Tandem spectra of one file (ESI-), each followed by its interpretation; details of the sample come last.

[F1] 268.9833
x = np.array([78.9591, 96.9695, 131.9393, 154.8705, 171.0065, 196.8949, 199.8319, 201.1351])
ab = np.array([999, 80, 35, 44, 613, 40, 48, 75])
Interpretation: Reads as inorganic or metal-containing ion. Eluted at 9.0 min. CE 57.

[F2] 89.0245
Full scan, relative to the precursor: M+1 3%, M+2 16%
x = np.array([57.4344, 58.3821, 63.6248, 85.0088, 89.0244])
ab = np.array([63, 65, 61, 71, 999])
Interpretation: Composition C3H5O3-; not identified further. This scan alone may not settle the call. Eluted at 9.0 min. CE 57.

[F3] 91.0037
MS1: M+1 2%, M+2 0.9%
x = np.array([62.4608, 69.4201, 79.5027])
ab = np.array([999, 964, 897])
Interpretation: Best ion formula, uncertain: C2H3O4-. This scan alone may not settle the call. Much of the strong signal is not assigned to this ion. Eluted at 9.0 min. CE 57.

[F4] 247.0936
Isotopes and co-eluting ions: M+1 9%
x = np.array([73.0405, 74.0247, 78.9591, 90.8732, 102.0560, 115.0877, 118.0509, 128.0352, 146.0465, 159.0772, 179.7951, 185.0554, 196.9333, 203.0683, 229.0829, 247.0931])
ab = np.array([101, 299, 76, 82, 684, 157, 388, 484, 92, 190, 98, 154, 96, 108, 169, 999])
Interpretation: Tentatively Thr-Glu, CC(O)C(N)C(=O)NC(CCC(=O)O)C(=O)O or a related isomer (C9H16N2O6, [M-H]-). Likely class: Carboxylic acids and derivatives. Eluted at 9.0 min. CE 57.
Ranked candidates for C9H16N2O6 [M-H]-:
Thr-Glu, CC(O)C(N)C(=O)NC(CCC(=O)O)C(=O)O 65%
other 35%
Peak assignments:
247.0931 = precursor
229.0829 = C9H13N2O5- (loss of H2O)
159.0772 = C6H11N2O3- (loss of C3H4O3)
146.0465 = C5H8NO4-
128.0352 = C5H6NO3-
118.0509 = C4H8NO3-
115.0877 = C5H11N2O-
102.0560 = C4H8NO2-
74.0247 = C2H4NO2-
73.0405 = C2H5N2O-

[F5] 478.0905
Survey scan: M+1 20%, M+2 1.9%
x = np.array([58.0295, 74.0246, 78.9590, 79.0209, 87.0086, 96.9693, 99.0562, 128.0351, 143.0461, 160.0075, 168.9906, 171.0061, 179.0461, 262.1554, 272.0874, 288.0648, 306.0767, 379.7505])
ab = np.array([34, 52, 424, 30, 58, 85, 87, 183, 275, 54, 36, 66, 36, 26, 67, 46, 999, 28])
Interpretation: Unknown. Eluted at 9.0 min. CE 57.

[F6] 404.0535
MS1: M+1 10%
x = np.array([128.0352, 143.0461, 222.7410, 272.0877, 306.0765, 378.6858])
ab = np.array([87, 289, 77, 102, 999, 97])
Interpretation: Mass differences fit H3PO4 to 306.0765. Ranked ion formulas (unconfirmed): C10H19N3O10PS- 0.11. Eluted at 9.0 min. CE 57.

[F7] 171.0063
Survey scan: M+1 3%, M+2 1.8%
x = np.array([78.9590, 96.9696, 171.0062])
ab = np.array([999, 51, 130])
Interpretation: [M-H]- of C3H9O6P; best candidate, uncertain: Glycerol 3-phosphate, O=P(O)(O)OCC(O)CO. Eluted at 9.0 min. CE 57.
Ranked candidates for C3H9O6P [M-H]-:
Glycerol 3-phosphate, O=P(O)(O)OCC(O)CO 53%
Glycerol 2-phosphate, O=P(O)(O)OC(CO)CO 23%
other 24%
Peak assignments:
171.0062 = precursor
96.9696 = H2O4P- (loss of C3H6O2)
78.9590 = O3P- (loss of C3H8O3)

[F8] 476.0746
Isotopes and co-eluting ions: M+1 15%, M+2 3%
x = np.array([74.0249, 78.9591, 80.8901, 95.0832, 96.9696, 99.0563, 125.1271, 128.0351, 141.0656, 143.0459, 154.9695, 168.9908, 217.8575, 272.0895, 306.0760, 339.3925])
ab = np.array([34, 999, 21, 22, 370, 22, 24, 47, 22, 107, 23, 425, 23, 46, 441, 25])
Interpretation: Ranked ion formulas (unconfirmed): C13H23N3O12PS- 0.18. Eluted at 9.0 min. CE 57.

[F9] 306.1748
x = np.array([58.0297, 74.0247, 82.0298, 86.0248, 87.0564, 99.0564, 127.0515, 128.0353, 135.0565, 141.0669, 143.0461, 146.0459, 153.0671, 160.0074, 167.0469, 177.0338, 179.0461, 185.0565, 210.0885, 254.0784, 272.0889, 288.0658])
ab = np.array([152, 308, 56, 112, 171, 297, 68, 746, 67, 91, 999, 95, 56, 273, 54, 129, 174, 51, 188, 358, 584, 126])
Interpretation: Unknown. The spectrum may be mixed. Eluted at 9.0 min. CE 57.

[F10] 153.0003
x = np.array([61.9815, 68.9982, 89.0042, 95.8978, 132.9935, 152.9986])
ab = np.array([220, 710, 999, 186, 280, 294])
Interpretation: Ion C4H3F2O4-, likely [M-H]- of C4H4F2O4; structure open. Likely class: Carboxylic acids and derivatives. Eluted at 9.0 min. CE 57.
Ranked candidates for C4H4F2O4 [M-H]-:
2,2-difluorobutanedioic acid, O=C(O)CC(F)(F)C(=O)O 33%
3-fluoro-4-fluorooxy-4-oxobutanoic acid, O=C(O)CC(F)C(=O)OF 6%
difluoro butanedioate, O=C(CCC(=O)OF)OF 4%
other 57%
Peak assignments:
152.9986 = precursor
132.9935 = C4H2FO4- (loss of HF)
89.0042 = C3H2FO2- (loss of CHFO2)
68.9982 = C3HO2- (loss of CH2F2O2)

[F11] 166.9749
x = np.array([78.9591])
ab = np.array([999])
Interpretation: Ion C3H4O6P-, likely [M-H]- of C3H5O6P; structure open. Likely class: Organic phosphoric acids and derivatives. Eluted at 9.1 min. CE 57.
Ranked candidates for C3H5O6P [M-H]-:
Phosphoenolpyruvate, C=C(OP(=O)(O)O)C(=O)O 30%
phosphono 2-oxopropanoate, CC(=O)C(=O)OP(=O)(O)O 4%
other 66%
Peak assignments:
78.9591 = O3P- (loss of C3H4O3)

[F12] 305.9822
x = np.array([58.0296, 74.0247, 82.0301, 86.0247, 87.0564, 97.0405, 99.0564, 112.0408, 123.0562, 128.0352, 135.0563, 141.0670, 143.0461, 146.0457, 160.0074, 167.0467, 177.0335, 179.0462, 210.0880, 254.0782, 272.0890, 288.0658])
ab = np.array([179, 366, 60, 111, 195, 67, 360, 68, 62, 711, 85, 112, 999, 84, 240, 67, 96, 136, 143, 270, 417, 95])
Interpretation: Unknown. The spectrum may be mixed. Eluted at 9.1 min. CE 57.

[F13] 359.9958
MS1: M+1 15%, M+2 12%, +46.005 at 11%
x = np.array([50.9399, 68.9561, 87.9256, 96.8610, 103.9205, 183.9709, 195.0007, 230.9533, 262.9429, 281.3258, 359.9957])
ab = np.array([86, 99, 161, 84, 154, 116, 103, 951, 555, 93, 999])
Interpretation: Reads as inorganic or metal-containing ion. Eluted at 9.1 min. CE 57.

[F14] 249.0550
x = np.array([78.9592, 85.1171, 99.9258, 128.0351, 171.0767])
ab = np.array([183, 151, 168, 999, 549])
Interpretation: Likely gamma-Glutamylcysteine, NC(CCC(=O)NC(CS)C(=O)O)C(=O)O (C8H14N2O5S, [M-H]-). Likely class: Carboxylic acids and derivatives. Eluted at 9.1 min. CE 57.
Ranked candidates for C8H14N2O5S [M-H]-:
gamma-Glutamylcysteine, NC(CCC(=O)NC(CS)C(=O)O)C(=O)O 87%
other 13%
Peak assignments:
171.0767 = C7H11N2O3- (loss of CH2O2S)
128.0351 = C5H6NO3-

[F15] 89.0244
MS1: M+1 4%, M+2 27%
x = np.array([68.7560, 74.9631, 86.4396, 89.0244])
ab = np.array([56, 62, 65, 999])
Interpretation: Composition C3H5O3-; not identified further. This scan alone may not settle the call. Eluted at 9.1 min. CE 57.

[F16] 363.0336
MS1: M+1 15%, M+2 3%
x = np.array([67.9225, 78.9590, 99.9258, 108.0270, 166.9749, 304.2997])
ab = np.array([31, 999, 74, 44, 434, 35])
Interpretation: Composition C9H16O13P-; not identified further. This scan alone may not settle the call. Eluted at 9.1 min. CE 57.
Ranked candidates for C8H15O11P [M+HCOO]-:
3-deoxy-8-O-phosphono-manno-oct-2-ulosonic acid, O=C(O)C(=O)CC(O)C(O)C(O)C(O)COP(=O)(O)O 21%
other 79%
Peak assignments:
166.9749 = C3H4O6P-
78.9590 = O3P-

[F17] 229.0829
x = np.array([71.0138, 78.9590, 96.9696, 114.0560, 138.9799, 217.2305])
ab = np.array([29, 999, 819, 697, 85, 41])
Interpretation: Best ion formula, uncertain: C9H13N2O5-. Much of the strong signal is not assigned to this ion. The spectrum may be mixed. Eluted at 9.1 min. CE 57.

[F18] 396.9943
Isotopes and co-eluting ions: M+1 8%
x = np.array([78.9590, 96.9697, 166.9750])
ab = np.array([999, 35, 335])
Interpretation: Reads as inorganic or metal-containing ion. Eluted at 9.1 min. CE 57.

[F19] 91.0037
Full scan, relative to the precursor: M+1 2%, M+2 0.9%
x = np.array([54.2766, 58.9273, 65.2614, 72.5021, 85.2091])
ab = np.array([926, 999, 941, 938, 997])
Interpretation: Best ion formula, uncertain: C2H3O4-. This scan alone may not settle the call. Much of the strong signal is not assigned to this ion. Eluted at 9.1 min. CE 57.

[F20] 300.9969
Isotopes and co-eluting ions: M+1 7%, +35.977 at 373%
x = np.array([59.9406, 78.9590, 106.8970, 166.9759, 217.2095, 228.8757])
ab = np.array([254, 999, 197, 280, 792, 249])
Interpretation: Best ion formula, uncertain: C7H10O11P-. Much of the strong signal is not assigned to this ion. Eluted at 9.1 min. CE 57.

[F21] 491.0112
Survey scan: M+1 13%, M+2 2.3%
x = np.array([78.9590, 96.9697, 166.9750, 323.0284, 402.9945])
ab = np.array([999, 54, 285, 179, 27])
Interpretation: Ranked ion formulas (unconfirmed): C12H17N2O15P2- 0.82. Top candidate: [M-H]- of C12H18N2O15P2. If C12H17N2O15P2-: fragments: 323.0284 C9H12N2O9P-, 166.9750 C3H4O6P-, 96.9697 H2O4P-, 78.9590 O3P-. Eluted at 9.1 min. CE 57.

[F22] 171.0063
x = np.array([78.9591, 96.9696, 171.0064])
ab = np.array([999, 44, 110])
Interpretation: [M-H]- of C3H9O6P; best candidate, uncertain: Glycerol 3-phosphate, O=P(O)(O)OCC(O)CO. Eluted at 9.1 min. CE 57.
Ranked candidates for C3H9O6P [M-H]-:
Glycerol 3-phosphate, O=P(O)(O)OCC(O)CO 53%
Glycerol 2-phosphate, O=P(O)(O)OC(CO)CO 23%
other 24%
Peak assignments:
171.0064 = precursor
96.9696 = H2O4P- (loss of C3H6O2)
78.9591 = O3P- (loss of C3H8O3)

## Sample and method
Organism: Homo sapiens; Rickettsia parkeri
MS platform: Thermo Q Exactive HF hybrid Orbitrap
Study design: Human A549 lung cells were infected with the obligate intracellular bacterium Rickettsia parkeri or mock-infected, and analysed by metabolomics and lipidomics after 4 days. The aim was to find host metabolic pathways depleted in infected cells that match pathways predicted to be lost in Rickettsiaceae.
Run details: treatment: Rickettsia parkeri infection; strain: A549; time: 4 days; material: A549 cells; genotype: Rickettsia parkeri & human
Dataset: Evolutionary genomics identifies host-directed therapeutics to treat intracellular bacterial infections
